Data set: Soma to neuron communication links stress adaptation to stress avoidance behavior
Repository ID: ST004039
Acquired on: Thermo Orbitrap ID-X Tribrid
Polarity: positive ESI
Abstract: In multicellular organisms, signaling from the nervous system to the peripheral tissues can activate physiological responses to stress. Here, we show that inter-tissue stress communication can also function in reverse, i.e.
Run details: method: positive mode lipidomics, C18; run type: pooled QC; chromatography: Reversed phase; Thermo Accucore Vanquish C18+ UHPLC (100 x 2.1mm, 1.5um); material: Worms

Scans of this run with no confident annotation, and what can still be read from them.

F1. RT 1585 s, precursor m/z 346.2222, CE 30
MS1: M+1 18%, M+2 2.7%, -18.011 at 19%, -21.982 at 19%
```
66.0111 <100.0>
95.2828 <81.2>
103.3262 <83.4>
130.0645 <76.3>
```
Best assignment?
Tentative composition C17H32NO6+. This ion alone may not settle the call.

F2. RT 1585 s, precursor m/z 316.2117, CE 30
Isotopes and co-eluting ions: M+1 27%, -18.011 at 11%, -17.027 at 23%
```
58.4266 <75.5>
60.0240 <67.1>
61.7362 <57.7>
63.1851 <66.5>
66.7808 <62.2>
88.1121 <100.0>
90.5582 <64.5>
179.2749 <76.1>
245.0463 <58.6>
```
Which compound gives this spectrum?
Composition C16H30NO5+; not identified further. This scan alone may not settle the call. Much of the strong signal is not assigned to this ion.

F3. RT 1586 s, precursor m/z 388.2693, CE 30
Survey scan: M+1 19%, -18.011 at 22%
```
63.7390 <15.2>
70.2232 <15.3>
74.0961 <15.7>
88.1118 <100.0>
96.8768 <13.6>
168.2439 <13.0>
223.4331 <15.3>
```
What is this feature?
Tentative composition C20H38NO6+. This ion alone may not settle the call.
Assigned peaks: 88.1118 = C5H14N+ | 74.0961 = C4H12N+

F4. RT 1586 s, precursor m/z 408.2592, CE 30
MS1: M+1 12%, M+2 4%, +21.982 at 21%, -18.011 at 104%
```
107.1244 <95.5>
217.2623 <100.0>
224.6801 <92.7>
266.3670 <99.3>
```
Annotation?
Tentative composition C19H38NO8+. This scan alone may not settle the call. Much of the strong signal is not assigned to this ion.

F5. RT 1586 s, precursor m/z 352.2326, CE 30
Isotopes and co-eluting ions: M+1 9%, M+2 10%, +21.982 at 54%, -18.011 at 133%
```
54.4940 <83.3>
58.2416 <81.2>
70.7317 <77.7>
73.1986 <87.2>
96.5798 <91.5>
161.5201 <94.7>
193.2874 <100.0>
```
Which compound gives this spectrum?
Tentative composition C16H34NO7+. This ion alone may not settle the call. Much of the strong signal is not assigned to this ion.

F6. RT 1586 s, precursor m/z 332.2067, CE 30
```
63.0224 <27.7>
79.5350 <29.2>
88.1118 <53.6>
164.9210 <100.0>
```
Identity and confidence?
Tentative composition C16H30NO6+. This ion alone may not settle the call. Much of the strong signal is not assigned to this ion. The spectrum may be mixed.

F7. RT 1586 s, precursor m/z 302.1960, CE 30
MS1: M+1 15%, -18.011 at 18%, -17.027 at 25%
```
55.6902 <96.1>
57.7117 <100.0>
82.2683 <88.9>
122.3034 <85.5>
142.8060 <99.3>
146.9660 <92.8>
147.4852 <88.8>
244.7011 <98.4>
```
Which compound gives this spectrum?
Tentative composition C15H28NO5+. This scan alone may not settle the call. Much of the strong signal is not assigned to this ion.

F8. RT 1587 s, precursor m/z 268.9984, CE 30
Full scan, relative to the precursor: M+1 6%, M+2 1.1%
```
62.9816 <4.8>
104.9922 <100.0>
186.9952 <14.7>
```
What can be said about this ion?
Reads as salt cluster ion (C6H9O6Na4+).

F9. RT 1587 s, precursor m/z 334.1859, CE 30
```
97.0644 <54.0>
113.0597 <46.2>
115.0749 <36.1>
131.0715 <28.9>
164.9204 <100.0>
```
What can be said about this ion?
C15H28NO7+; most likely C15H24O7 as [M+NH4]+. No structure assigned. This scan alone may not settle the call. The spectrum may be mixed.
Assigned peaks: 115.0749 = C6H11O2+ | 113.0597 = C6H9O2+ | 97.0644 = C6H9O+

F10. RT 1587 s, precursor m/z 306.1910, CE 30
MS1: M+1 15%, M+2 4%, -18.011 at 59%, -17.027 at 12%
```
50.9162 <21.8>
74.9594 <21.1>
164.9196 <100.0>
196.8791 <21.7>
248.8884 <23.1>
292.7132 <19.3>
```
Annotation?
Tentative composition C14H28NO6+. This scan alone may not settle the call. Much of the strong signal is not assigned to this ion.

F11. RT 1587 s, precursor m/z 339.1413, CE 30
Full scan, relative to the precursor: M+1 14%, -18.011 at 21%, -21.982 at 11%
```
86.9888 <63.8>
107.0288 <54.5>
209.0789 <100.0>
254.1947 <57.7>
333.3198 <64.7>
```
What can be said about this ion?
Composition C15H24NaO7+; not identified further. This ion alone may not settle the call. Much of the strong signal is not assigned to this ion.

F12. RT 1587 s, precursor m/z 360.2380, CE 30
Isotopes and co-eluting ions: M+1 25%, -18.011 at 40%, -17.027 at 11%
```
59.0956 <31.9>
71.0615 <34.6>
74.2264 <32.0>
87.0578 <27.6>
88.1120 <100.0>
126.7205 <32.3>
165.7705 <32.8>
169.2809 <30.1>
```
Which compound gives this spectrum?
Tentative composition C18H34NO6+. This scan alone may not settle the call. Much of the strong signal is not assigned to this ion.

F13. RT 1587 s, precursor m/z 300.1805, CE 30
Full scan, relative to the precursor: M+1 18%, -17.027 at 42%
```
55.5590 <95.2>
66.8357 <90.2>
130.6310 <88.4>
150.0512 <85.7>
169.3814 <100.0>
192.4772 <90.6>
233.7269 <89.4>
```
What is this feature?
Tentative composition C15H26NO5+. This ion alone may not settle the call. Much of the strong signal is not assigned to this ion.

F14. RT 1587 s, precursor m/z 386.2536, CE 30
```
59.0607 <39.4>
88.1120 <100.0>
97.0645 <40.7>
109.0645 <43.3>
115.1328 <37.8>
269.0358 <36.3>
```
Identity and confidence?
Tentative composition C20H36NO6+. This scan alone may not settle the call. The spectrum may be mixed.
Assigned peaks: 109.0645 = C7H9O+ | 97.0645 = C6H9O+ | 88.1120 = C5H14N+

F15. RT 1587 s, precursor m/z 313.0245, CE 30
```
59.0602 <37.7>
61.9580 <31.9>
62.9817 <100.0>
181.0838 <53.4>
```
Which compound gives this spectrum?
Likely inorganic or metal-containing ion. This scan alone may not settle the call. The spectrum may be mixed.

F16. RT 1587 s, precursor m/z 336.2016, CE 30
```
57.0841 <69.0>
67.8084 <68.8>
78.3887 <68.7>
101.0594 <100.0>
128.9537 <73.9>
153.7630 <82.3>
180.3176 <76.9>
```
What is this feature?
Tentative composition C15H30NO7+. This ion alone may not settle the call. Much of the strong signal is not assigned to this ion. The spectrum may be mixed.
